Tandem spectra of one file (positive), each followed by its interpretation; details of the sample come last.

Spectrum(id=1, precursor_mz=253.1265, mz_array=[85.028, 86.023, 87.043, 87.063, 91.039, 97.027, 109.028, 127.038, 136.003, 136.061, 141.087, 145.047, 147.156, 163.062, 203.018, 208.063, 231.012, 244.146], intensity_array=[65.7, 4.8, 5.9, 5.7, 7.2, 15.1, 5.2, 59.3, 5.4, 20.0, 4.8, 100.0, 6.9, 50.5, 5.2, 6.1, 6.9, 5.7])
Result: Low-mass fragments fit 87.043 C4H7O2+, 85.028 C4H5O2+. Elutes at 0.6 min.

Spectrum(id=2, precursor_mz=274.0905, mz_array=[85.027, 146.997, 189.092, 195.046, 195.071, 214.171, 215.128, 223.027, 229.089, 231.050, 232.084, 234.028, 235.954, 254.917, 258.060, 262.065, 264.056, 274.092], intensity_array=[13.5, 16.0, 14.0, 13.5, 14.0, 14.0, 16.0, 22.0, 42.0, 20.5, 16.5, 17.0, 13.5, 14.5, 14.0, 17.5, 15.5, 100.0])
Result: Tentative composition C11H16NO7+. Another ion of the same compound would help confirm this. Some main peaks are unassigned, so the spectrum may be mixed. Elutes at 0.7 min.

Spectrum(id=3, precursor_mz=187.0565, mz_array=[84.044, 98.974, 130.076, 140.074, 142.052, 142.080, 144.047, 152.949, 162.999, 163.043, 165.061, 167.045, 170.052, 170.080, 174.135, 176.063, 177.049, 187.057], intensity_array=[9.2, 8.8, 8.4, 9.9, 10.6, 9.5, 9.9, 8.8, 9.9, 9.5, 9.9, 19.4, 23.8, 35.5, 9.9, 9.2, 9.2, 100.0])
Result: Low-mass fragments fit 84.044 C4H6NO+. Possible markers: 84.044 (glutamate or glutamine fragment). Elutes at 0.5 min.

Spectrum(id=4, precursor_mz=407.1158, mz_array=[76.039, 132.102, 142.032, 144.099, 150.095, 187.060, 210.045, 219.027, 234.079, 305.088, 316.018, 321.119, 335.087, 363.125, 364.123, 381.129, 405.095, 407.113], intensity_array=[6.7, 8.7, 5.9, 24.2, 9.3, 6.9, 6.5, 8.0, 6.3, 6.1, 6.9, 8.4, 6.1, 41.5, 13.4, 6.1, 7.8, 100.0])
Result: Losses from the precursor: CO2 to 363.125. Low-mass fragments fit 132.102 C6H14NO2+, 76.039 C2H6NO2+. Elutes at 0.5 min.

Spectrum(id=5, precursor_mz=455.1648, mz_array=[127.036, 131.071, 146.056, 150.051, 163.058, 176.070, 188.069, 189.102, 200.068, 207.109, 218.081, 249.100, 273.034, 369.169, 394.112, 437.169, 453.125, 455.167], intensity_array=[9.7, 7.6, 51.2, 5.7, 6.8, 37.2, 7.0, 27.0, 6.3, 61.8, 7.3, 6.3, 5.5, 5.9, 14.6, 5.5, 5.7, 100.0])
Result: Not annotated. Elutes at 0.8 min.

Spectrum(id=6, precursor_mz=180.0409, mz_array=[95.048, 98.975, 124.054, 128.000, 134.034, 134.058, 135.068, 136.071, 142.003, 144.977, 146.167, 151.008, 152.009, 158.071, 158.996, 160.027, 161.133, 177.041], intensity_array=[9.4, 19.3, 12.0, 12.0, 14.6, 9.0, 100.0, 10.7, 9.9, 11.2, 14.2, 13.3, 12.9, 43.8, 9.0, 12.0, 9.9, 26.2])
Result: Losses from the precursor: C2H4 to 152.009, CH2O2 to 134.034. Elutes at 0.7 min.

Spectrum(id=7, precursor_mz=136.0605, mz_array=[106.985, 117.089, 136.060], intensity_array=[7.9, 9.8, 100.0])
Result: The ion is C5H6N5+. A better scan would help confirm this. Elutes at 0.6 min.

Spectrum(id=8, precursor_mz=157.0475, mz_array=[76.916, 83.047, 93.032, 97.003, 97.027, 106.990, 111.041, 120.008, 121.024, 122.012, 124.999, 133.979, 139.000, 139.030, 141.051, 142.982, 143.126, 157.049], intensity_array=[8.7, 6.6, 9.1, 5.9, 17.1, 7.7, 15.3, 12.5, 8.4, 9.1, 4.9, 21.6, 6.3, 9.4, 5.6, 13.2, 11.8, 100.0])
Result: Losses from the precursor: CH2O2 to 111.041, C2H4O2 to 97.027, CH2O2 + H2O to 93.032, C2H2O3 to 83.047. Elutes at 1.0 min.

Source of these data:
Sample origin: Citrus sinensis
Mass spectrometer: maXis 4G
Preparation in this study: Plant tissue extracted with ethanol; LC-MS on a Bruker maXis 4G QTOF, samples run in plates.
Material: Roots
Health: Survivor
Genotype: rootstock: Sour Orange
Strain: Parson Brown
Hlb disease rating: 2.5
Dataset: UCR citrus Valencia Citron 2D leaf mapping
